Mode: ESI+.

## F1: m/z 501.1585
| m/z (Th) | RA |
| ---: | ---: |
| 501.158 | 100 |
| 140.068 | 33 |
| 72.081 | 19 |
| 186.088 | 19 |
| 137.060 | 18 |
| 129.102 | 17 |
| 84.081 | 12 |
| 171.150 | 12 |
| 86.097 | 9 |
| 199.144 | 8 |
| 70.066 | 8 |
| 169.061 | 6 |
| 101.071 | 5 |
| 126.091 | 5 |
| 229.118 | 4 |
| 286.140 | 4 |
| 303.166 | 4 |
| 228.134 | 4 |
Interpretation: Low-mass fragments fit 101.071 C4H9N2O+, 86.097 C5H12N+, 84.081 C5H10N+, 72.081 C4H10N+, 70.066 C4H8N+. Formula: undetermined. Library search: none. tR 86 s.

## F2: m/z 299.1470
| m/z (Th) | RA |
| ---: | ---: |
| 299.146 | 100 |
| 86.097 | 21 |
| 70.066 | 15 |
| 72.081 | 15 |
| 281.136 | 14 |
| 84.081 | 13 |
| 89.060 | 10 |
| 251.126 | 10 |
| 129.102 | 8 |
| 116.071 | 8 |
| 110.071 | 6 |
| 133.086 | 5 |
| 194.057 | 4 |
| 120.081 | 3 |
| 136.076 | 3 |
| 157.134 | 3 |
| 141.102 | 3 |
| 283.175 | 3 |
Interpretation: Losses from the precursor: H2O to 281.136. Tentative formulas, best first: C11H19N6O4+ (score 0.67, explains 93%). The first would be C11H18N6O4 as [M+H]+. Assuming C11H19N6O4+: peaks explained: 281.136 C11H17N6O3+, 251.126 C10H15N6O2+, 194.057 C8H8N3O3+, 157.134 C8H17N2O+, 141.102 C7H13N2O+, 136.076 C8H10NO+, 129.102 C6H13N2O+, 120.081 C8H10N+, 116.071 C5H10NO2+, 110.071 C5H8N3+, 89.060 C4H9O2+, 86.097 C5H12N+, 84.081 C5H10N+, 72.081 C4H10N+, 70.066 C4H8N+. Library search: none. tR 87 s.

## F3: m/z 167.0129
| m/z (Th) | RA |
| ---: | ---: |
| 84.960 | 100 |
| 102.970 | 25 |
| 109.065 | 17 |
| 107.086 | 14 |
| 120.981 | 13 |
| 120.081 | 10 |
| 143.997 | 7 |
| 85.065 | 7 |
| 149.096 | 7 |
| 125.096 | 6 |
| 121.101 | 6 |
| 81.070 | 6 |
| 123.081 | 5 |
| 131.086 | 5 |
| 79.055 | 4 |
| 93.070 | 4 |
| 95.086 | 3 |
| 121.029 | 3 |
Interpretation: Reads as calcium adduct ion (CaC5H7N2O2+). tR 87 s.

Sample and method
Organism or sample type: Homo sapiens
Instrument: Q Exactive
Study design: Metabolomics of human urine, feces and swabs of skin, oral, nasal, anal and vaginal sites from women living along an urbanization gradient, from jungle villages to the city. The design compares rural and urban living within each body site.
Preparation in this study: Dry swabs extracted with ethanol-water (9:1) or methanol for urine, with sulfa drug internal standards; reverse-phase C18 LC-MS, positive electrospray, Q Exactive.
Sample: material: vagina; extract: ethanol-water (9:1); clinical group: healthy; method: C18 positive ESI, Q Exactive
Title: Amerindians UrbanizationGradient
